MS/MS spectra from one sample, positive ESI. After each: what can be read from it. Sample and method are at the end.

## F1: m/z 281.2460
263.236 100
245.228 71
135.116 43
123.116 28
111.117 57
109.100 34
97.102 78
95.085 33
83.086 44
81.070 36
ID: Likely formula C18H32O2 ([M+H]+, ion C18H33O2+). Likely class: Fatty Acyls. Confidence 0.82. It comes off at 7.2 min.
Assigned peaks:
- 81.070 C6H9+
- 83.086 C6H11+
- 95.085 C7H11+
- 97.102 C7H13+
- 111.117 C8H15+
- 123.116 C9H15+
- 135.116 C10H15+
- 245.228 C18H29+ (loss of 2 H2O)
- 263.236 C18H31O+ (loss of H2O)

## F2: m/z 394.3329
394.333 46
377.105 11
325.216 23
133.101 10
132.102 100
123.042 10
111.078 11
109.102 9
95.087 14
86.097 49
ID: Likely the lipid FA 18:2 amide of leucine (C24H43NO3, [M+H]+). Confidence 0.74. It comes off at 7.2 min.
Assigned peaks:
- 86.097 C5H12N+
- 95.087 C7H11+
- 109.102 C8H13+
- 132.102 C6H14NO2+
- 133.101 C10H13+
- 394.333 C24H44NO3+ precursor

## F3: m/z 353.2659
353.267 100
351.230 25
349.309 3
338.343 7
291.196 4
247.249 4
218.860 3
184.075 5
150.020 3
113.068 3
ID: Tentative composition C21H37O4+. This scan alone may not settle the call. It comes off at 7.0 min.

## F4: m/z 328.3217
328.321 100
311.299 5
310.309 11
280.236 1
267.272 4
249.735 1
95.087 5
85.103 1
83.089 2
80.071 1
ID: [M+H]+ of C20H41NO2; probably NAE 18:0, CCCCCCCCCCCCCCCCCC(=O)NCCO or a near isomer. It comes off at 7.3 min.

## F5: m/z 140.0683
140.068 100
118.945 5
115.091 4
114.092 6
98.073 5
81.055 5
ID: Tentative composition C5H11NNaO2+. This scan alone may not settle the call. It comes off at 7.2 min.

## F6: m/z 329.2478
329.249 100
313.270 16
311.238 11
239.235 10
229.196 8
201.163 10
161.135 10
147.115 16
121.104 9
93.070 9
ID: The ion is C22H33O2+. It comes off at 7.0 min.

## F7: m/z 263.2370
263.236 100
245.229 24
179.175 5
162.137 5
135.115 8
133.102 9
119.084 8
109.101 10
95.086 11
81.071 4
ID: The ion is C18H31O+. It comes off at 7.2 min.

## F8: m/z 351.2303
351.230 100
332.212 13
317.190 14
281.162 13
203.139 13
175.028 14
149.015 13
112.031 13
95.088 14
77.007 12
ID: The ion is C22H32NaO2+. This ion alone may not settle the call. It comes off at 7.0 min.

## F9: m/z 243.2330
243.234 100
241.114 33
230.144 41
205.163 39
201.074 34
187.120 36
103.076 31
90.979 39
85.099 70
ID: The ion is C15H31O2+. This scan alone may not settle the call. It comes off at 7.1 min.

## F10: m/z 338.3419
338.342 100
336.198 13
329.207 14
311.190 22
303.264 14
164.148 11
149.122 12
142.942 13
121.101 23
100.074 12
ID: Likely formula C22H43NO ([M+H]+, ion C22H44NO+). It comes off at 7.0 min.

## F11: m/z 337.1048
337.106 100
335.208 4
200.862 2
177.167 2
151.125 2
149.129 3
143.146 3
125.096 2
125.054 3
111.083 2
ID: Tentative composition C18H18NaO5+. This scan alone may not settle the call. It comes off at 7.0 min.

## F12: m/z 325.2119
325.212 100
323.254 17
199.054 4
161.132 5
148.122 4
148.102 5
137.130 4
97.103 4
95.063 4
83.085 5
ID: Tentative composition C20H30NaO2+. This ion alone may not settle the call. It comes off at 7.2 min.

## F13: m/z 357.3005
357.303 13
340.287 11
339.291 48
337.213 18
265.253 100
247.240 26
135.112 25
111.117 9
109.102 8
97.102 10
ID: The ion is C21H41O4+. This scan alone may not settle the call. Confidence 0.96. It comes off at 7.2 min.
Assigned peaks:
- 97.102 C7H13+
- 109.102 C8H13+
- 111.117 C8H15+
- 265.253 C18H33O+ (loss of C3H8O3)
- 339.291 C21H39O3+ (loss of H2O)
- 357.303 C21H41O4+ precursor

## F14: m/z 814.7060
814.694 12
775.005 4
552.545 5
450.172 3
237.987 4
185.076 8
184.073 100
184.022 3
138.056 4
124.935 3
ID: Tentative composition C48H97NO6P+. Confidence 0.57. It comes off at 6.9 min.
Assigned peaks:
- 138.056 C7H8NO2+
- 184.073 C5H15NO4P+
Candidates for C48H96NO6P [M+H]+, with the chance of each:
- CC(=CCOCC(COP(=O)([O-])OCC[N+](C)(C)C)OCC=C(C)CCCC(C)CCCC(C)CCCC(C)C)CCCC(C)CCCC(C)CCCC(C)C 0.19
- none of these 0.81

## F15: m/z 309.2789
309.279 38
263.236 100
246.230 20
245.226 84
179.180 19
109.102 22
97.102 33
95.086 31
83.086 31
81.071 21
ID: A weak lead: FA 18:2 ethyl ester, C20H36O2, [M+H]+. Confidence 0.51. It comes off at 7.1 min.
Assigned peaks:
- 81.071 C6H9+
- 83.086 C6H11+
- 95.086 C7H11+
- 97.102 C7H13+
- 109.102 C8H13+
- 179.180 C13H23+
- 245.226 C18H29+ (loss of C2H8O2)
- 263.236 C18H31O+ (loss of C2H6O)
- 309.279 C20H37O2+ precursor

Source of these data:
Organism: Homo sapiens
Mass spectrometer: impact
Time: day 18
Method: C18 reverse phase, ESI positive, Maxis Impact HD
Material: feces
Clinical group: healthy
Extract: ethanol-water (9:1)
Project: Malawi Legume Study
Tags: Stool, metabolomics
